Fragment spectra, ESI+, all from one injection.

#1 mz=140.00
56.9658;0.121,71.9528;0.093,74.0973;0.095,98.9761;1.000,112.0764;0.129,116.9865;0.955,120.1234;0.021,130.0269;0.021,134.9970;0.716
Likely inorganic or metal-containing ion. Elutes at 794 s.

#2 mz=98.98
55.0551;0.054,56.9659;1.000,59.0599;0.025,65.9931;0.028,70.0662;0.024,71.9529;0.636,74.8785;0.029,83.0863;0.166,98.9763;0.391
Likely inorganic or metal-containing ion. Elutes at 780 s.

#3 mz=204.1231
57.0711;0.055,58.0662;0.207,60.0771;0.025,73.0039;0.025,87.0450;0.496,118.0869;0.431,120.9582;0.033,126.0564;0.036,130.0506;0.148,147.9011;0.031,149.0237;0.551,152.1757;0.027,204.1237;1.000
By mass alone: 130.0506 C5H8NO3+, 118.0869 C5H12NO2+, 87.0450 C4H7O2+, 58.0662 C3H8N+. Elutes at 772 s.

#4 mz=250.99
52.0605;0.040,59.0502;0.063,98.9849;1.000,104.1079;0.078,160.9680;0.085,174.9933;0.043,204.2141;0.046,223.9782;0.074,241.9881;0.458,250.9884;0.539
Likely inorganic or metal-containing ion. Elutes at 778 s.

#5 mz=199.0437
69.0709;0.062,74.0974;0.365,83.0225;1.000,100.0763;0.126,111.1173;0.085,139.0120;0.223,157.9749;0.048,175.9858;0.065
By mass alone: 69.0709 C5H9+. Elutes at 795 s.

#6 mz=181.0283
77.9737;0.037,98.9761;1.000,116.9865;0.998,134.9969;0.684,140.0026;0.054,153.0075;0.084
Probably not a sample metabolite as such: calcium adduct ion, CaC9H10Na+. Elutes at 791 s.

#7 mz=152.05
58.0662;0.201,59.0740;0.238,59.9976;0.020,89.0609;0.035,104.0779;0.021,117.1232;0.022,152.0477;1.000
By mass alone: 89.0609 C4H9O2+, 58.0662 C3H8N+. Elutes at 765 s.

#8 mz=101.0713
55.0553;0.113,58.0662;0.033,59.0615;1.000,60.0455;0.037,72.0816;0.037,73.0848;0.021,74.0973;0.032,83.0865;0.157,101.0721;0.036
By mass alone: 59.0615 C2H7N2+, 55.0553 C4H7+. Elutes at 766 s.

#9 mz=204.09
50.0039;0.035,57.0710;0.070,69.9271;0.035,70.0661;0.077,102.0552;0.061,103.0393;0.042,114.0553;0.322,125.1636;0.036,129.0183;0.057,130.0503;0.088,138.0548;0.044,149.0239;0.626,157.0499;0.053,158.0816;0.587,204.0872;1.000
By mass alone: 70.0661 C4H8N+, 57.0710 C4H9+. Elutes at 793 s.

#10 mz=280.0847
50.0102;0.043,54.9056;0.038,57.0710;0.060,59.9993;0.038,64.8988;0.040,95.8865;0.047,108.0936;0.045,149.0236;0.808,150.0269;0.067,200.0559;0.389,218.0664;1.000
By mass alone: 57.0710 C4H9+. Elutes at 790 s.

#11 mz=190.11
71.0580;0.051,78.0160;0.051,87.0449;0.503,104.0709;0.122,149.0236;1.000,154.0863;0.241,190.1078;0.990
By mass alone: 87.0449 C4H7O2+. Elutes at 764 s.

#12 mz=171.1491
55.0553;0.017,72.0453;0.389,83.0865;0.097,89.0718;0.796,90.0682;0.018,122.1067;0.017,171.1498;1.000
By mass alone: 89.0718 C3H9N2O+, 83.0865 C6H11+, 72.0453 C3H6NO+. Elutes at 774 s.

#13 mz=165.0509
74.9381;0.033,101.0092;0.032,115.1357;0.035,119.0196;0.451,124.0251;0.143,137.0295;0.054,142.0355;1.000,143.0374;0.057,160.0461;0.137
Probably not a sample metabolite as such: magnesium adduct ion, MgC6H9N2O2+. Elutes at 771 s.

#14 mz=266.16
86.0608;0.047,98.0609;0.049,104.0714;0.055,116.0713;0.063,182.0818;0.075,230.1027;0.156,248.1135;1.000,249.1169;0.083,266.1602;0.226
By mass alone: 116.0713 C5H10NO2+, 104.0714 C4H10NO2+. Elutes at 785 s.

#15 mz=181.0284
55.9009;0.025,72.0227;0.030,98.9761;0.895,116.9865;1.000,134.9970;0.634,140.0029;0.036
Probably not a sample metabolite as such: calcium adduct ion, CaC9H10Na+. Elutes at 769 s.

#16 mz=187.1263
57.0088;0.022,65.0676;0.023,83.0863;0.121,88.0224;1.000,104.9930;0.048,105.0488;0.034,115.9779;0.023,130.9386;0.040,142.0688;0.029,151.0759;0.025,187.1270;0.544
By mass alone: 83.0863 C6H11+. Elutes at 788 s.

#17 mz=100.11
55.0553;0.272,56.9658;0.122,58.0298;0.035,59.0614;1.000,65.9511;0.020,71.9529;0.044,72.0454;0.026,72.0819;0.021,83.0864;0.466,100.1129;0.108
Not annotated. Elutes at 761 s.

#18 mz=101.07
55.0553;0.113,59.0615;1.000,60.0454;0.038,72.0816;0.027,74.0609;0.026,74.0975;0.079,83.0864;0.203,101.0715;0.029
By mass alone: 59.0615 C2H7N2+. Elutes at 777 s.

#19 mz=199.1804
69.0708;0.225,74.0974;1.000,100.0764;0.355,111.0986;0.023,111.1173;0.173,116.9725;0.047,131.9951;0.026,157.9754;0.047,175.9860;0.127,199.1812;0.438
By mass alone: 111.1173 C8H15+, 100.0764 C5H10NO+, 74.0974 C4H12N+, 69.0708 C5H9+. Elutes at 790 s.

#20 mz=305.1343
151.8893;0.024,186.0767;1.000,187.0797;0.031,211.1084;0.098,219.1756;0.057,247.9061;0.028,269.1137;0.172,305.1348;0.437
No confident match or formula. Elutes at 785 s.

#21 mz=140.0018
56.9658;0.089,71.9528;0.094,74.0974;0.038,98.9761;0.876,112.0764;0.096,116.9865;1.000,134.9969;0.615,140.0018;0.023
Likely inorganic or metal-containing ion. Elutes at 762 s.

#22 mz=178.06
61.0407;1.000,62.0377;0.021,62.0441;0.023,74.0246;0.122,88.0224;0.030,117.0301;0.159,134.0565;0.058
By mass alone: 74.0246 C2H4NO2+. Elutes at 805 s.

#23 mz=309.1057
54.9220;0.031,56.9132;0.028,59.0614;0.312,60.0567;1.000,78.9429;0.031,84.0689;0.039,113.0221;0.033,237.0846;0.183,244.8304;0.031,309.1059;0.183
By mass alone: 59.0614 C2H7N2+. Elutes at 764 s.

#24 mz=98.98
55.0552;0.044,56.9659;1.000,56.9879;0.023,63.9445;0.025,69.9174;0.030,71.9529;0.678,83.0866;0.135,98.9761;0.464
Likely inorganic or metal-containing ion. Elutes at 759 s.

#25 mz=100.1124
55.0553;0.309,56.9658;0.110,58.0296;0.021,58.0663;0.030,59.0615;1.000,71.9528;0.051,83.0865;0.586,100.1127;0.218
By mass alone: 83.0865 C6H11+, 55.0553 C4H7+. Elutes at 794 s.

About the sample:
Sample origin: Pseudomonas_sp
Acquired on: Q Exactive
Preparation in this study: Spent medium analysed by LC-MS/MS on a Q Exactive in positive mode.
Material: spent medium
Method: Q Exactive, positive mode, LC-MS/MS
Treatment: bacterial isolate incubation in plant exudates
Strain: URHB0015
Data set: Avena isolates exudates uptake
